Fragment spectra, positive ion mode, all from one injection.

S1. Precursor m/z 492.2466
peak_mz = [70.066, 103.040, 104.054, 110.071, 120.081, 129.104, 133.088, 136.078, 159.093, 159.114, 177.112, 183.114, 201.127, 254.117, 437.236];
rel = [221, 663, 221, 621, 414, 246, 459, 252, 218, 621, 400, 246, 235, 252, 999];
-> C23H34N5O7+; most likely C23H33N5O7 as [M+H]+. No structure assigned. This scan alone may not settle the call. (p = 0.92). Eluted at 3.1 min.
Annotated peaks: 201.127 = C12H15N3+•; 183.114 = C9H15N2O2+; 159.114 = C7H15N2O2+; 159.093 = C10H11N2+; 129.104 = C6H13N2O+; 120.081 = C8H10N+; 110.071 = C5H8N3+; 103.040 = C4H7O3+; 70.066 = C4H8N+
Candidates for C23H33N5O7 [M+H]+, with the chance of each: CC(C)C(NC(=O)C(N)CO)C(=O)NC(C(=O)NC(Cc1c[nH]c2ccccc12)C(=O)O)C(C)O (in silico) (0.19); not listed (0.81)

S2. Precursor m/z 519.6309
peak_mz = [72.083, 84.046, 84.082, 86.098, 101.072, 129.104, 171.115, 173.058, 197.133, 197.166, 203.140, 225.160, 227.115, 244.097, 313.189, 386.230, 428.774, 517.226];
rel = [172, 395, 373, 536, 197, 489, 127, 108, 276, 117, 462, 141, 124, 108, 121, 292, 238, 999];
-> Fragments with one fitting formula: 101.072 C4H9N2O+, 86.098 C5H12N+, 84.082 C5H10N+, 84.046 C4H6NO+. Possible markers: 86.098 (leucine or isoleucine immonium), 84.082 (lysine or pipecolate immonium), 84.046 (glutamate or glutamine fragment). Eluted at 3.1 min.

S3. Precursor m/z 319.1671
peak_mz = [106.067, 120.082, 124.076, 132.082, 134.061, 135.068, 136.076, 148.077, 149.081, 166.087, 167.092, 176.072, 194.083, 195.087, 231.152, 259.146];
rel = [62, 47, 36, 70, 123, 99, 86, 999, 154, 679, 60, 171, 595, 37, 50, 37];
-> C17H23N2O4+; most likely C17H22N2O4 as [M+H]+. No structure assigned. (p = 0.88). Eluted at 3.8 min.
Annotated peaks: 231.152 = C14H19N2O+ (C3H4O3 lost); 194.083 = C10H12NO3+; 176.072 = C10H10NO2+; 166.087 = C9H12NO2+; 148.077 = C9H10NO+; 136.076 = C8H10NO+; 134.061 = C8H8NO+; 132.082 = C9H10N+; 120.082 = C8H10N+; 106.067 = C7H8N+

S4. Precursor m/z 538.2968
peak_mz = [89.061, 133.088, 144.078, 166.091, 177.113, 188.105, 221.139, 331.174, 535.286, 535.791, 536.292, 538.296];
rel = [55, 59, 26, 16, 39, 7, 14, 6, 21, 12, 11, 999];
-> Fragments with one fitting formula: 89.061 C4H9O2+. Possible markers: 89.061 (polyethylene glycol unit). Eluted at 4.0 min.

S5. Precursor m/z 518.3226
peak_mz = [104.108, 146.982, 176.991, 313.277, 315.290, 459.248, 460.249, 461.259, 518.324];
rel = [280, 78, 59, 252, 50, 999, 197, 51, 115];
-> The ion is C24H50NNaO7P+. Eluted at 6.5 min.

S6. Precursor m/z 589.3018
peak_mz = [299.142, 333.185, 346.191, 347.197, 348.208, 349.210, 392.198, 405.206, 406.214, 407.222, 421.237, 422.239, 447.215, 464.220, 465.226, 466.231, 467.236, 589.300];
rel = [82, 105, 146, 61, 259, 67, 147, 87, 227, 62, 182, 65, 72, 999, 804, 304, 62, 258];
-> C33H41N4O6+; most likely C33H40N4O6 as [M+H]+. No structure assigned. Likely class: Tetrapyrroles and derivatives. (p = 0.87). Eluted at 4.6 min.
Annotated peaks: 464.220 = C26H30N3O5+; 421.237 = C22H33N2O6+; 407.222 = C21H31N2O6+; 406.214 = C24H28N3O3+; 405.206 = C21H29N2O6+; 392.198 = C23H26N3O3+; 346.191 = C19H26N2O4+•; 333.185 = C18H25N2O4+; 299.142 = C17H19N2O3+
Candidates for C33H40N4O6 [M+H]+, with the chance of each: CC=C1C(=CC2=NC(=Cc3[nH]c(CC4NC(=O)C(CC)=C4C)c(C)c3CCC(=O)O)C(CCC(=O)O)=C2C)NC(=O)C1C (in silico) (0.13); not listed (0.87)

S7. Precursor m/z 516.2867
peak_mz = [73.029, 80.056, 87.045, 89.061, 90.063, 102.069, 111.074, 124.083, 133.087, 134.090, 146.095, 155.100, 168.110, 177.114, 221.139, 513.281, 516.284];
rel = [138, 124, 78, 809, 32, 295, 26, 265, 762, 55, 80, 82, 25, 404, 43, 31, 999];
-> Fragments with one fitting formula: 89.061 C4H9O2+, 87.045 C4H7O2+, 73.029 C3H5O2+. Possible markers: 89.061 (polyethylene glycol unit). Eluted at 4.0 min.

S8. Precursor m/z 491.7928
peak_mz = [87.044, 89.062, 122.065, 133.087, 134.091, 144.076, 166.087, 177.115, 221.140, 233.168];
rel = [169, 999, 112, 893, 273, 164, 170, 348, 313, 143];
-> Fragments with one fitting formula: 89.062 C4H9O2+, 87.044 C4H7O2+. Possible markers: 89.062 (polyethylene glycol unit). Eluted at 3.9 min.

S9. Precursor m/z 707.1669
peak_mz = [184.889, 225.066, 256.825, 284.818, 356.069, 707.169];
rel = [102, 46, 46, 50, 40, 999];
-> Reads as siloxane background ion. This scan alone may not settle the call. (p = 0.92). Eluted at 9.3 min.

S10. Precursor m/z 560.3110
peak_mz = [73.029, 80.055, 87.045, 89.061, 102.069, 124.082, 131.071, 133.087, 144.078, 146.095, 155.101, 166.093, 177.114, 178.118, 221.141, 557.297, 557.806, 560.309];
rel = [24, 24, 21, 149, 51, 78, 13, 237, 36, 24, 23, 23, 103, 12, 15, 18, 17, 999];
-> Fragments with one fitting formula: 89.061 C4H9O2+, 87.045 C4H7O2+, 73.029 C3H5O2+. Possible markers: 89.061 (polyethylene glycol unit). Eluted at 4.0 min.

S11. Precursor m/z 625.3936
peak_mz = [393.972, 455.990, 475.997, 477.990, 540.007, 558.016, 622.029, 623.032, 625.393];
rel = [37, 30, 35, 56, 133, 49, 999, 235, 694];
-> The ion is C32H58NaO10+. Another ion of the same compound would help confirm this. Much of the strong signal is not assigned to this ion. Eluted at 6.7 min.

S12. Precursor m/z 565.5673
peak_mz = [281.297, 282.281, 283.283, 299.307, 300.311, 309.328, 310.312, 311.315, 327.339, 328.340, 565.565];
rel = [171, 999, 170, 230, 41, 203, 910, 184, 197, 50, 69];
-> [M+H]+ of C36H72N2O2; probably N-[2-(hexadecanoylamino)ethyl]octadecanamide, CCCCCCCCCCCCCCCCCC(=O)NCCNC(=O)CCCCCCCCCCCCCCC or a near isomer. Likely class: Fatty Acyls. (p = 0.73). Eluted at 9.5 min.
Annotated peaks: 327.339 = C20H43N2O+; 310.312 = C20H40NO+; 309.328 = C20H41N2+; 299.307 = C18H39N2O+; 282.281 = C18H36NO+; 281.297 = C18H37N2+
Candidates for C36H72N2O2 [M+H]+, with the chance of each: N-[2-(hexadecanoylamino)ethyl]octadecanamide, CCCCCCCCCCCCCCCCCC(=O)NCCNC(=O)CCCCCCCCCCCCCCC (0.73); not listed (0.27)

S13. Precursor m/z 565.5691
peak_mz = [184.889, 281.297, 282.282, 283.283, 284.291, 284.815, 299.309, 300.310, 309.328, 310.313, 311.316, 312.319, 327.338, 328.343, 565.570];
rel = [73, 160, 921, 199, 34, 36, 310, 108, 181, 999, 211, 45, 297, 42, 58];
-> [M+H]+ of C36H72N2O2; probably N-[2-(hexadecanoylamino)ethyl]octadecanamide, CCCCCCCCCCCCCCCCCC(=O)NCCNC(=O)CCCCCCCCCCCCCCC or a near isomer. (p = 0.73). Eluted at 9.5 min.
Annotated peaks: 565.570 = C36H73N2O2+ (precursor); 327.338 = C20H43N2O+; 310.313 = C20H40NO+; 309.328 = C20H41N2+; 299.309 = C18H39N2O+; 282.282 = C18H36NO+; 281.297 = C18H37N2+
Candidates for C36H72N2O2 [M+H]+, with the chance of each: N-[2-(hexadecanoylamino)ethyl]octadecanamide, CCCCCCCCCCCCCCCCCC(=O)NCCNC(=O)CCCCCCCCCCCCCCC (0.73); not listed (0.27)

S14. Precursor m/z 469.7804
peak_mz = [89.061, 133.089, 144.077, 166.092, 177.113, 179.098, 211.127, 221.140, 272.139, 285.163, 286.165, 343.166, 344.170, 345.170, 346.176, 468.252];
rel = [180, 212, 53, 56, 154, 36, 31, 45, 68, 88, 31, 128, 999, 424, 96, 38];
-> Fragments with one fitting formula: 144.077 C5H10N3O2+, 89.061 C4H9O2+. Possible markers: 89.061 (polyethylene glycol unit). Eluted at 3.8 min.

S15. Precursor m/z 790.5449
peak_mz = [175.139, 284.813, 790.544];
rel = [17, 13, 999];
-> Ion formula probably C45H77NO8P+. This scan alone may not settle the call. Eluted at 9.1 min.

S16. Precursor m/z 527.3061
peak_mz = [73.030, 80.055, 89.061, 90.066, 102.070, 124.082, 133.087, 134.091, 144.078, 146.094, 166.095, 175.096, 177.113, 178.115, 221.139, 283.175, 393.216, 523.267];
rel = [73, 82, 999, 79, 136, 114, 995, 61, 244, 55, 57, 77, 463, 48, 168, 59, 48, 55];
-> Fragments with one fitting formula: 89.061 C4H9O2+, 73.030 C3H5O2+. Possible markers: 89.061 (polyethylene glycol unit). Eluted at 4.0 min.

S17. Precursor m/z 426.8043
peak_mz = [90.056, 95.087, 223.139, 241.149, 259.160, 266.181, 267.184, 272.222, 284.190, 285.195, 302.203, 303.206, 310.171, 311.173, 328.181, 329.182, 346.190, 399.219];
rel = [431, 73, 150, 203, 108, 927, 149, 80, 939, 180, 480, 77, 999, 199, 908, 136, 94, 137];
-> Fragments with one fitting formula: 95.087 C7H11+, 90.056 C3H8NO2+. Eluted at 6.3 min.

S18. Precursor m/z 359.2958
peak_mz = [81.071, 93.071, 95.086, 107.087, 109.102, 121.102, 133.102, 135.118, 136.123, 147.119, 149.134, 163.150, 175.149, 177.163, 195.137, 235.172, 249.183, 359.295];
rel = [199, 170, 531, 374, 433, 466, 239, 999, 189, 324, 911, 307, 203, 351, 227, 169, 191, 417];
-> [M+H-H2O]+ of C24H40O3; best candidate, uncertain: Lithocholic acid, CC(CCC(=O)O)C1CCC2C3CCC4CC(O)CCC4(C)C3CCC12C. (p = 0.60). Eluted at 6.8 min.
Annotated peaks: 359.295 = C24H39O2+ (precursor); 235.172 = C15H23O2+; 175.149 = C13H19+; 163.150 = C12H19+; 149.134 = C11H17+; 147.119 = C11H15+; 135.118 = C10H15+; 121.102 = C9H13+; 109.102 = C8H13+; 107.087 = C8H11+; 95.086 = C7H11+; 93.071 = C7H9+; 81.071 = C6H9+
Candidates for C24H40O3 [M+H-H2O]+, with the chance of each: Lithocholic acid, CC(CCC(=O)O)C1CCC2C3CCC4CC(O)CCC4(C)C3CCC12C (0.60); CC(CCC(=O)O)C1CCC2C3CCC4CCCC(O)C4(C)C3CCC12C (0.04); 7alpha-Hydroxy-5beta-cholan-24-oic Acid, CC(CCC(=O)O)C1CCC2C3C(O)CC4CCCCC4(C)C3CCC12C (0.03); not listed (0.33)

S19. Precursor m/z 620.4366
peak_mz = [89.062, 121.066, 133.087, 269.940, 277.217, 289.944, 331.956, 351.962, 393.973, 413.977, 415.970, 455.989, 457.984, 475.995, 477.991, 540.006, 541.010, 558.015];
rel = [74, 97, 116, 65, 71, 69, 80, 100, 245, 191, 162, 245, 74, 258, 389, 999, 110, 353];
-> The ion is C32H62NO10+. This scan alone may not settle the call. Much of the strong signal is not assigned to this ion. Eluted at 6.7 min.

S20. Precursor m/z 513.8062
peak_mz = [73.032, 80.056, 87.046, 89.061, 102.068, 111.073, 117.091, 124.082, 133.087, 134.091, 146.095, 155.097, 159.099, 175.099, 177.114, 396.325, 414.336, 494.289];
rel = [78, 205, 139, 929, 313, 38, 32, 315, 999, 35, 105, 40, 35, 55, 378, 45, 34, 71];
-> Fragments with one fitting formula: 89.061 C4H9O2+, 87.046 C4H7O2+. Possible markers: 89.061 (polyethylene glycol unit). Eluted at 4.0 min.

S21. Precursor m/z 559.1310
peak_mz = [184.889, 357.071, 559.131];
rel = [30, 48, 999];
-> Reads as siloxane background ion. This scan alone may not settle the call. (p = 0.92). Eluted at 8.3 min.

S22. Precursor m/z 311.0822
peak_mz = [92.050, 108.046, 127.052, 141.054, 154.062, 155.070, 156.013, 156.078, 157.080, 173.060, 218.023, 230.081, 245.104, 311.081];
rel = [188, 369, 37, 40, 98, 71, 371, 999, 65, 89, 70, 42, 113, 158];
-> Likely Sulfadimethoxine, COc1cc(NS(=O)(=O)c2ccc(N)cc2)nc(OC)n1 (C12H14N4O4S, [M+H]+). (p = 0.79). Eluted at 3.8 min.
Annotated peaks: 311.081 = C12H15N4O4S+ (precursor); 245.104 = C12H13N4O2+ (H2O2S lost); 156.078 = C6H10N3O2+ (*Nc1cc(OC)nc(OC)n1); 156.013 = C6H6NO2S+ (*S(=O)(=O)c1ccc(N)cc1); 154.062 = C6H8N3O2+ (*Nc1cc(OC)nc(OC)n1); 108.046 = C6H6NO+; 92.050 = C6H6N+ (*c1ccc(N)cc1)
Candidates for C12H14N4O4S [M+H]+, with the chance of each: Sulfadimethoxine, COc1cc(NS(=O)(=O)c2ccc(N)cc2)nc(OC)n1 (0.79); sulphamoprine, COc1cc(OC)nc(NS(=O)(=O)c2ccc(N)cc2)n1 (0.09); Sulfadoxine, COc1ncnc(NS(=O)(=O)c2ccc(N)cc2)c1OC (0.05); not listed (0.07)

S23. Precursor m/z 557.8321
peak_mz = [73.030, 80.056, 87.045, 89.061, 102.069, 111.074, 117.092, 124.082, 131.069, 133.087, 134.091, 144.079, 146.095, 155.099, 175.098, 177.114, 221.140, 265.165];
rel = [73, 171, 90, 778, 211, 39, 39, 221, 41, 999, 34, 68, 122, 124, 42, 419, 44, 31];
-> Fragments with one fitting formula: 89.061 C4H9O2+, 87.045 C4H7O2+, 73.030 C3H5O2+. Possible markers: 89.061 (polyethylene glycol unit). Eluted at 4.0 min.

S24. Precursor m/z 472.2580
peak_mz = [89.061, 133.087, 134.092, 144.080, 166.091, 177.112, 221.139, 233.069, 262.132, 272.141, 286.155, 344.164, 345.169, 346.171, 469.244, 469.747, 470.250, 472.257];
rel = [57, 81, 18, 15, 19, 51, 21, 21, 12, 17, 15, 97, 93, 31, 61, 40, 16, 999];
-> Fragments with one fitting formula: 89.061 C4H9O2+. Possible markers: 89.061 (polyethylene glycol unit). Eluted at 3.8 min.

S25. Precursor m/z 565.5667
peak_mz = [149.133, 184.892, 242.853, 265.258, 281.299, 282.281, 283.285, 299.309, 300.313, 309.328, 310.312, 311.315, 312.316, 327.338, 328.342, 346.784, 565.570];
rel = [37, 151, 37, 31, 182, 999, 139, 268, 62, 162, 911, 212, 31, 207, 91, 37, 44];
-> [M+H]+ of C36H72N2O2; probably N-[2-(hexadecanoylamino)ethyl]octadecanamide, CCCCCCCCCCCCCCCCCC(=O)NCCNC(=O)CCCCCCCCCCCCCCC or a near isomer. (p = 0.73). Eluted at 9.4 min.
Annotated peaks: 565.570 = C36H73N2O2+ (precursor); 327.338 = C20H43N2O+; 310.312 = C20H40NO+; 309.328 = C20H41N2+; 299.309 = C18H39N2O+; 282.281 = C18H36NO+; 281.299 = C18H37N2+
Candidates for C36H72N2O2 [M+H]+, with the chance of each: N-[2-(hexadecanoylamino)ethyl]octadecanamide, CCCCCCCCCCCCCCCCCC(=O)NCCNC(=O)CCCCCCCCCCCCCCC (0.73); not listed (0.27)

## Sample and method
Organism or sample type: Homo sapiens
Instrument: maXis
Preparation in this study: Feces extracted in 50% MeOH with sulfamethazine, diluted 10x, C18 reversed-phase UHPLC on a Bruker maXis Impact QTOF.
Extract: 50% methanol
Clinical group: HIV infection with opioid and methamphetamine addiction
Material: feces
Method: C18 RP-UHPLC, Bruker maXis Impact
Treatment: no buffer
Title: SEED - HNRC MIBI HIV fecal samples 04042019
Keywords: CMI, SEED, HIV, fecal, Human
Repository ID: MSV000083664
